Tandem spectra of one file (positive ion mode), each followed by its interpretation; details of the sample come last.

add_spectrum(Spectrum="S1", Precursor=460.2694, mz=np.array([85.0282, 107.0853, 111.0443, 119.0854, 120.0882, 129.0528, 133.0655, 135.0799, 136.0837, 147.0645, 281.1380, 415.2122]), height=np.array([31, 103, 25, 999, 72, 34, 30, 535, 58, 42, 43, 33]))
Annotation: By mass alone: 119.0854 C9H11+, 107.0853 C8H11+. Formula: undetermined. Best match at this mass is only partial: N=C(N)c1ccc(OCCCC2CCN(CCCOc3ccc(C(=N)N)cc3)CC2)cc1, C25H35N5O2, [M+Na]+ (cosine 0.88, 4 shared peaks). Elutes at 5.8 min.

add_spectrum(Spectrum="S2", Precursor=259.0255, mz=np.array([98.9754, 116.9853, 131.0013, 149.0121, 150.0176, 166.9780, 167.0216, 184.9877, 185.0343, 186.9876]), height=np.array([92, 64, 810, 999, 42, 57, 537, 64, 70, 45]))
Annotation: Reads as metal adduct ion. Elutes at 6.5 min.

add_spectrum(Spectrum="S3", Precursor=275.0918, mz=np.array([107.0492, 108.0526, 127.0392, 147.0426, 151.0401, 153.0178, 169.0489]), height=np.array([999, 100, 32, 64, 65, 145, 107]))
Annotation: [M+H]+ of C15H14O5; probably phloretin, O=C(CCc1ccc(O)cc1)c1c(O)cc(O)cc1O or a near isomer. Likely class: Linear 1,3-diarylpropanoids. Elutes at 4.4 min.
Peak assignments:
  m/z 169.0489 C8H9O4+
  m/z 153.0178 C7H5O4+
  m/z 107.0492 C7H7O+
Structure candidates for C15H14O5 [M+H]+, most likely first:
  phloretin, O=C(CCc1ccc(O)cc1)c1c(O)cc(O)cc1O, p=0.44
  other, p=0.56

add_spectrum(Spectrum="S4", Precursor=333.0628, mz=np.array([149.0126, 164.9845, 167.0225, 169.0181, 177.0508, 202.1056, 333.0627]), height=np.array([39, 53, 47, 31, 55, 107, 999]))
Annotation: The ion is C12H14N4NaO4S+. Likely class: Benzene and substituted derivatives. Another ion of the same compound would help confirm this. Elutes at 3.9 min.
Peak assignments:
  m/z 333.0627 precursor
  m/z 177.0508 C6H8N3NaO2+•
  m/z 169.0181 C5H5N4OS+

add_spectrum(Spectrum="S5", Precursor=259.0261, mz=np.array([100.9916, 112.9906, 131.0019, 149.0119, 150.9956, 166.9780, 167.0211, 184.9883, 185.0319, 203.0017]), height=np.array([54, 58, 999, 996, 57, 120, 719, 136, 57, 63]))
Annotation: Reads as metal adduct ion. Elutes at 5.5 min.

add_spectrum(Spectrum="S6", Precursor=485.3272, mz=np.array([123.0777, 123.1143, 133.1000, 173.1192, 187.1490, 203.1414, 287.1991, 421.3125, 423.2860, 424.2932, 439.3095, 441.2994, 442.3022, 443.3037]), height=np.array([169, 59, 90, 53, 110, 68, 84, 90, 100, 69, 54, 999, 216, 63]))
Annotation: Ion formula probably C30H45O5+. This scan alone may not settle the call. Elutes at 5.6 min.
Peak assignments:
  m/z 441.2994 C28H41O4+ loss of C2H4O
  m/z 287.1991 C19H27O2+

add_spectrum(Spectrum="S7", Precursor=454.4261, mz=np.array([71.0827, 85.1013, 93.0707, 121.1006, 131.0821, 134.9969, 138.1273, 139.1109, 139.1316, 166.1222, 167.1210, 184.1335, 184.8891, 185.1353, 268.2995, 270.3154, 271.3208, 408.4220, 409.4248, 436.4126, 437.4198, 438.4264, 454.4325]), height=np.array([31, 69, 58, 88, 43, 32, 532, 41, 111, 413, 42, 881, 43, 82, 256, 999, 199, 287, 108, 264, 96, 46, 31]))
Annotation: [M+H]+ of C28H55NO3; a weak lead is 10-(octadecylamino)-10-oxodecanoic acid, CCCCCCCCCCCCCCCCCCNC(=O)CCCCCCCCC(=O)O or something close to it. Likely class: Fatty Acyls. Elutes at 9.2 min.
Peak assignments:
  m/z 436.4126 C28H54NO2+ loss of H2O
  m/z 270.3154 C18H40N+
  m/z 268.2995 C18H38N+
  m/z 184.1335 C10H18NO2+
  m/z 166.1222 C10H16NO+
  m/z 139.1109 C9H15O+
  m/z 138.1273 C9H16N+
  m/z 121.1006 C9H13+
  m/z 93.0707 C7H9+
  m/z 85.1013 C6H13+
Structure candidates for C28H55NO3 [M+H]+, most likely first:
  10-(octadecylamino)-10-oxodecanoic acid, CCCCCCCCCCCCCCCCCCNC(=O)CCCCCCCCC(=O)O, p=0.69
  other, p=0.31

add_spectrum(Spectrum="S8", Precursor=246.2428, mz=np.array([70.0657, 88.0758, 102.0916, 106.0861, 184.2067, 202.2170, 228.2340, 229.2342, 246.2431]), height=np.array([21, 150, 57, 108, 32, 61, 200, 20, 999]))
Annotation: The ion is C14H32NO2+. Likely class: Fatty Acyls. Elutes at 4.5 min.
Peak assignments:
  m/z 246.2431 precursor
  m/z 202.2170 C12H28NO+ loss of C2H4O
  m/z 184.2067 C12H26N+ loss of C2H6O2

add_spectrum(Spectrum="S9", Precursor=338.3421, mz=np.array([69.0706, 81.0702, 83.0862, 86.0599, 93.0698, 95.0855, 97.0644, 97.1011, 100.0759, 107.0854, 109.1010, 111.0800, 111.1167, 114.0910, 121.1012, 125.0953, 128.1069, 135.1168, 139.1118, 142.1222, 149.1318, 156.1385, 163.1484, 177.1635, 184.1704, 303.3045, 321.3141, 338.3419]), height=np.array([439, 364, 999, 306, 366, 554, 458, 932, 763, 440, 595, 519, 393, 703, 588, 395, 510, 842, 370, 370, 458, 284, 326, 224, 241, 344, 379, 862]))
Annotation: C22H44NO+; most likely C22H43NO as [M+H]+. No structure assigned. Likely class: Fatty Acyls. Elutes at 9.2 min.
Peak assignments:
  m/z 338.3419 precursor
  m/z 321.3141 C22H41O+ loss of NH3
  m/z 303.3045 C22H39+ loss of H2O + NH3
  m/z 177.1635 C13H21+
  m/z 163.1484 C12H19+
  m/z 156.1385 C9H18NO+
  m/z 149.1318 C11H17+
  m/z 142.1222 C8H16NO+
  m/z 139.1118 C9H15O+
  m/z 135.1168 C10H15+
  m/z 128.1069 C7H14NO+
  m/z 125.0953 C8H13O+
  m/z 121.1012 C9H13+
  m/z 114.0910 C6H12NO+
  m/z 111.1167 C8H15+
  m/z 111.0800 C7H11O+
  m/z 109.1010 C8H13+
  m/z 107.0854 C8H11+
  m/z 100.0759 C5H10NO+
  m/z 97.1011 C7H13+
  m/z 97.0644 C6H9O+
  m/z 95.0855 C7H11+
  m/z 93.0698 C7H9+
  m/z 86.0599 C4H8NO+
  m/z 83.0862 C6H11+
  m/z 81.0702 C6H9+
  m/z 69.0706 C5H9+

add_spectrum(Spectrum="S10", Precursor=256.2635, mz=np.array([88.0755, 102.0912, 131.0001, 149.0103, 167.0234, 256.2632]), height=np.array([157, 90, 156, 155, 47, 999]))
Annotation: C16H34NO+; most likely C16H33NO as [M+H]+. No structure assigned. Elutes at 7.8 min.

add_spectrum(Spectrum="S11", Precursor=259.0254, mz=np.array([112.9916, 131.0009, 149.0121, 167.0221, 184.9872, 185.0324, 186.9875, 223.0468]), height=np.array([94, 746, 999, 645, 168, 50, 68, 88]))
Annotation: Reads as metal adduct ion. Elutes at 5.0 min.

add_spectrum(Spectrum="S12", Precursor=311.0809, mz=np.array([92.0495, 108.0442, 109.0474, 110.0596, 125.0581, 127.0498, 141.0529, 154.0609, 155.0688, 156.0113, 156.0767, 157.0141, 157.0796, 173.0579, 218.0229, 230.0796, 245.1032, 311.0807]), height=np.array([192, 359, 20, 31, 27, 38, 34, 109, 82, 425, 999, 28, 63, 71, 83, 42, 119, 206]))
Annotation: [M+H]+ of C12H14N4O4S, probably Sulfadimethoxine, COc1cc(NS(=O)(=O)c2ccc(N)cc2)nc(OC)n1. Likely class: Benzene and substituted derivatives. Elutes at 3.9 min.
Peak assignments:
  m/z 311.0807 precursor
  m/z 245.1032 C12H13N4O2+ loss of H2O2S
  m/z 218.0229 C6H8N3O4S+ (piece *S(=O)(=O)Nc1cc(OC)nc(OC)n1)
  m/z 156.0767 C6H10N3O2+ (piece *Nc1cc(OC)nc(OC)n1)
  m/z 156.0113 C6H6NO2S+ (piece *S(=O)(=O)c1ccc(N)cc1)
  m/z 154.0609 C6H8N3O2+ (piece *Nc1cc(OC)nc(OC)n1)
  m/z 108.0442 C6H6NO+
  m/z 92.0495 C6H6N+ (piece *c1ccc(N)cc1)
Structure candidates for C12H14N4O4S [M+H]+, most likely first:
  Sulfadimethoxine, COc1cc(NS(=O)(=O)c2ccc(N)cc2)nc(OC)n1, p=0.79
  sulphamoprine, COc1cc(OC)nc(NS(=O)(=O)c2ccc(N)cc2)n1, p=0.09
  Sulfadoxine, COc1ncnc(NS(=O)(=O)c2ccc(N)cc2)c1OC, p=0.05
  other, p=0.07

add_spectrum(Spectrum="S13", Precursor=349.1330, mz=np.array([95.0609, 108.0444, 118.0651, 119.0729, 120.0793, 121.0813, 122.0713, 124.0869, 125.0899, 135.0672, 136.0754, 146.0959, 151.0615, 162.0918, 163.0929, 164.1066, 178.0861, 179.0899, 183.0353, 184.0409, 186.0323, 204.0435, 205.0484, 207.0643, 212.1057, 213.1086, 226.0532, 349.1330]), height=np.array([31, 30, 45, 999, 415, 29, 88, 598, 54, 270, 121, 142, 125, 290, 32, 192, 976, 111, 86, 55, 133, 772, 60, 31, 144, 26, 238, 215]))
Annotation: [M+H]+ of C16H20N4O3S; a weak lead is Cc1cc(C)nc(NS(=O)(=O)c2ccc(NC(=O)C(C)C)cc2)n1 or something close to it. Likely class: Benzene and substituted derivatives. Elutes at 3.9 min.
Peak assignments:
  m/z 349.1330 precursor
  m/z 226.0532 C10H12NO3S+
  m/z 186.0323 C6H8N3O2S+
  m/z 178.0861 C10H12NO2+
  m/z 164.1066 C10H14NO+
  m/z 162.0918 C10H12NO+
  m/z 151.0615 C6H7N4O+
  m/z 146.0959 C10H12N+
  m/z 136.0754 C8H10NO+
  m/z 135.0672 C6H7N4+
  m/z 124.0869 C6H10N3+
  m/z 122.0713 C6H8N3+
  m/z 119.0729 C8H9N+•
  m/z 118.0651 C8H8N+

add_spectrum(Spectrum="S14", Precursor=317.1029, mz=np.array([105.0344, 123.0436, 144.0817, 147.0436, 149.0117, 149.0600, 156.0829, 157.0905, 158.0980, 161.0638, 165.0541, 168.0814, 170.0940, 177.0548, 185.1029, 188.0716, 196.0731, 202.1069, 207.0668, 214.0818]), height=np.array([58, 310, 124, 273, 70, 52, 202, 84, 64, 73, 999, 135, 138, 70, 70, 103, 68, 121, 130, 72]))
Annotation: C17H17O6+; most likely C17H16O6 as [M+H]+. No structure assigned. Elutes at 3.9 min.
Peak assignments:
  m/z 177.0548 C10H9O3+
  m/z 165.0541 C9H9O3+
  m/z 149.0600 C9H9O2+
  m/z 147.0436 C9H7O2+
  m/z 123.0436 C7H7O2+

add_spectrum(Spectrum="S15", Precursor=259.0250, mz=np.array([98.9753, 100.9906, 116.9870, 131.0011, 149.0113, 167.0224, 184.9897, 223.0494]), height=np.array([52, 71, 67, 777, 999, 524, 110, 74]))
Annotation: Reads as metal adduct ion. Elutes at 7.1 min.

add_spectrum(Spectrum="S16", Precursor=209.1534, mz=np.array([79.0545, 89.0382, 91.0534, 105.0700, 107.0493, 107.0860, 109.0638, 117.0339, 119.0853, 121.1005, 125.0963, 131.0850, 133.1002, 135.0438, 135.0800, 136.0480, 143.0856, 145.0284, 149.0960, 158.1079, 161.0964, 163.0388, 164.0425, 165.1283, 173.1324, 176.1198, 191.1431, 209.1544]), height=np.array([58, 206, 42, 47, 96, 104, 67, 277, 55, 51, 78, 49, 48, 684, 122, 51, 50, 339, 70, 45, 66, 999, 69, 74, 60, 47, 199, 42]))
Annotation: C13H21O2+; most likely C13H20O2 as [M+H]+. No structure assigned. Much of the strong signal is not assigned to this ion. Elutes at 4.1 min.

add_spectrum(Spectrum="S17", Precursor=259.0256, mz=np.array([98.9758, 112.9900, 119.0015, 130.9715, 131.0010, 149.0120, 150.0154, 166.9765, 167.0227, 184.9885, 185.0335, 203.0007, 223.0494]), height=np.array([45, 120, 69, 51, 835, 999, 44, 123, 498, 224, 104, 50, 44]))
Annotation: Reads as metal adduct ion. Elutes at 4.4 min.

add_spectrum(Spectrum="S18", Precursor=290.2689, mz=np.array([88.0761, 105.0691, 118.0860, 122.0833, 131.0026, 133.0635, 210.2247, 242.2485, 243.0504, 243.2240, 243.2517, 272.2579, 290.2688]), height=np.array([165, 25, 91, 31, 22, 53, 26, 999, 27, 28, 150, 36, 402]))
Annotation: C16H36NO3+; most likely C16H35NO3 as [M+H]+. No structure assigned. Likely class: Organonitrogen compounds. Elutes at 5.3 min.
Peak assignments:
  m/z 290.2688 precursor
  m/z 242.2485 C15H32NO+ loss of CH4O2
  m/z 118.0860 C5H12NO2+
  m/z 88.0761 C4H10NO+
Structure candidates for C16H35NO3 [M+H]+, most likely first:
  N,N-bis(2-hydroxyethyl)dodecan-1-amine oxide, CCCCCCCCCCCC[N+]([O-])(CCO)CCO, p=0.46
  other, p=0.54

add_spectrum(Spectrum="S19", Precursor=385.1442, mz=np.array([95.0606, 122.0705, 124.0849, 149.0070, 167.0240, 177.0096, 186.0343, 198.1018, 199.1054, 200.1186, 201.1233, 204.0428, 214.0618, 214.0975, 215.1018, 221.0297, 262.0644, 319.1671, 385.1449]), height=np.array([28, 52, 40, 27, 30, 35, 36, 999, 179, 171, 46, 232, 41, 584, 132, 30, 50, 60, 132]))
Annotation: C18H21N6O2S+; most likely C18H20N6O2S as [M+H]+. No structure assigned. Elutes at 4.5 min.

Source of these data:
Species: Malus domestica
Acquired on: maXis
Strain: Newtown Pippin
Material: apple cider
Accession: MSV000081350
